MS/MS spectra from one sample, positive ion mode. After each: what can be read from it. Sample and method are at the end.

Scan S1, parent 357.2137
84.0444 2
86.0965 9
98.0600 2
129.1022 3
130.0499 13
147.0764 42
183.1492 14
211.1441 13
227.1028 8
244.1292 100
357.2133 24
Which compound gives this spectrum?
Tentatively Ile-Pro-Gln, CCC(C)C(N)C(=O)N1CCCC1C(=O)NC(CCC(N)=O)C(=O)O or a related isomer (C16H28N4O5, [M+H]+). (p = 0.51). tR 45 s.
Peaks:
m/z 86.0965 C5H12N+
m/z 130.0499 C5H8NO3+
m/z 147.0764 C5H11N2O3+
m/z 183.1492 C10H19N2O+ (C6H10N2O4 lost)
m/z 211.1441 C11H19N2O2+ (C5H10N2O3 lost)
m/z 227.1028 C10H15N2O4+ (C6H14N2O lost)
m/z 244.1292 C10H18N3O4+ (C6H11NO lost)
m/z 357.2133 C16H29N4O5+ precursor
Candidates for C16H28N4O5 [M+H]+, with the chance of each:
Ile-Pro-Gln, CCC(C)C(N)C(=O)N1CCCC1C(=O)NC(CCC(N)=O)C(=O)O 12%
Leu-Pro-Gln, CC(C)CC(N)C(=O)N1CCCC1C(=O)NC(CCC(N)=O)C(=O)O 12%
not listed 76%

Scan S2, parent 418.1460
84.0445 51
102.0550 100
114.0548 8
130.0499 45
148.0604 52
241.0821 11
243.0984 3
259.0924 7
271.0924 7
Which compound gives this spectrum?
Likely formula C16H23N3O10 ([M+H]+, ion C16H24N3O10+). (p = 0.80). tR 45 s.
Peaks:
m/z 84.0445 C4H6NO+
m/z 102.0550 C4H8NO2+
m/z 114.0548 C5H8NO2+
m/z 130.0499 C5H8NO3+
m/z 148.0604 C5H10NO4+
m/z 241.0821 C10H13N2O5+ (C6H11NO5 lost)
m/z 259.0924 C10H15N2O6+ (C6H9NO4 lost)
m/z 271.0924 C11H15N2O6+ (C5H9NO4 lost)

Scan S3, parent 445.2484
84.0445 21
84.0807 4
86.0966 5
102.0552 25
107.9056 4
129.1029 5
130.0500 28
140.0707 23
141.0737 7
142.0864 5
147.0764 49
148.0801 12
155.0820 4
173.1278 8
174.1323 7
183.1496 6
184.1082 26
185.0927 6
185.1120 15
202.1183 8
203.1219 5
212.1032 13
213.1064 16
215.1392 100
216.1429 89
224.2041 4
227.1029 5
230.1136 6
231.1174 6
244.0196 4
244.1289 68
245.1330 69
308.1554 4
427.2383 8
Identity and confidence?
Best ion formula, uncertain: C19H34N5O7+. What was isolated is the M+1 isotope of that ion. (p = 0.60). tR 47 s.

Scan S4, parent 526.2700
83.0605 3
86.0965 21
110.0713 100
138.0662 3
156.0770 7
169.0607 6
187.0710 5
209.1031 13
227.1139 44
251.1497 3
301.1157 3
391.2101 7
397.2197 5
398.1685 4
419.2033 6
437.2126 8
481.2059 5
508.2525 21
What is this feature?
Fragments with one fitting formula: 169.0607 C7H9N2O3+, 110.0713 C5H8N3+, 86.0965 C5H12N+. tR 50 s.

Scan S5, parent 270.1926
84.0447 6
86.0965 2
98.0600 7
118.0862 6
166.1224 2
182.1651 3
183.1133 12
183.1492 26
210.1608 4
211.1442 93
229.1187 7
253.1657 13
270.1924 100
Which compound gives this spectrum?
Tentatively cyclo(L-Leu-Arg), CC(C)CC1NC(=O)C(CCCNC(=N)N)NC1=O or a related isomer (C12H23N5O2, [M+H]+). Likely class: Carboxylic acids and derivatives. (p = 0.51). tR 52 s.
Peaks:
m/z 84.0447 C4H6NO+ (C8H18N4O lost)
m/z 98.0600 C5H8NO+ (C7H16N4O lost)
m/z 118.0862 C5H12NO2+ (C7H12N4 lost)
m/z 183.1133 C9H15N2O2+ (C3H9N3 lost)
m/z 183.1492 C10H19N2O+ (C2H5N3O lost)
m/z 210.1608 C11H20N3O+ (CH4N2O lost)
m/z 211.1442 C11H19N2O2+ (CH5N3 lost)
m/z 253.1657 C12H21N4O2+ (NH3 lost)
m/z 270.1924 C12H24N5O2+ precursor
Candidates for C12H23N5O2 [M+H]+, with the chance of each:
cyclo(L-Leu-Arg), CC(C)CC1NC(=O)C(CCCNC(=N)N)NC1=O 36%
CCC(C)C1NC(=O)C(CCCNC(=N)N)NC1=O (in silico) 8%
not listed 56%

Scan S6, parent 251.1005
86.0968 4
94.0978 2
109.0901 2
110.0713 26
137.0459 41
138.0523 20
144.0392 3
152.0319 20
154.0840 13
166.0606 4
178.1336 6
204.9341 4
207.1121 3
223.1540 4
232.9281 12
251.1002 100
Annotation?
Best ion formula, uncertain: C10H16N2NaO4+. tR 54 s.

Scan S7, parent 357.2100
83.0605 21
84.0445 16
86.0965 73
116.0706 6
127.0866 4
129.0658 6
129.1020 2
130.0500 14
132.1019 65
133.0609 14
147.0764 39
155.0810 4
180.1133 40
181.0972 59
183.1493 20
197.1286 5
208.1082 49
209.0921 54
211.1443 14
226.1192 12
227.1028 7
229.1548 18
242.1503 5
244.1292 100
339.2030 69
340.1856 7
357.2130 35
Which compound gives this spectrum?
Fragments with one fitting formula: 147.0764 C5H11N2O3+, 130.0500 C5H8NO3+, 129.0658 C5H9N2O2+, 116.0706 C5H10NO2+, 86.0965 C5H12N+, 84.0445 C4H6NO+, 83.0605 C4H7N2+. tR 56 s.

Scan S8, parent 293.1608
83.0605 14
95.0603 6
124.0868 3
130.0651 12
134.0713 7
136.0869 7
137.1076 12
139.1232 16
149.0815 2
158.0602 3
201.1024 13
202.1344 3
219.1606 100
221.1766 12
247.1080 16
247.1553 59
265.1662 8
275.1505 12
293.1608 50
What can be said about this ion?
Composition C14H21N4O3+; not identified further. Likely class: Carboxylic acids and derivatives. A better scan would help confirm this. (p = 0.97). tR 57 s.
Peaks:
m/z 83.0605 C4H7N2+
m/z 95.0603 C5H7N2+ (C9H14N2O3 lost)
m/z 130.0651 C9H8N+ (C5H13N3O3 lost)
m/z 134.0713 C7H8N3+ (C7H13NO3 lost)
m/z 136.0869 C7H10N3+ (C7H11NO3 lost)
m/z 137.1076 C8H13N2+ (C6H8N2O3 lost)
m/z 139.1232 C8H15N2+ (C6H6N2O3 lost)
m/z 201.1024 C12H13N2O+ (C2H8N2O2 lost)
m/z 219.1606 C12H19N4+ (C2H2O3 lost)
m/z 221.1766 C12H21N4+ (C2O3 lost)
m/z 247.1080 C13H15N2O3+ (CH6N2 lost)
m/z 247.1553 C13H19N4O+ (CH2O2 lost)
m/z 265.1662 C13H21N4O2+ (CO lost)
m/z 275.1505 C14H19N4O2+ (H2O lost)
m/z 293.1608 C14H21N4O3+ precursor

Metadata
Listed for the study as a whole: Pseudomonas, Bacillus
MS platform: Q Exactive
Sample: time: 48 hours
Data set: Pseud Bac timecourse
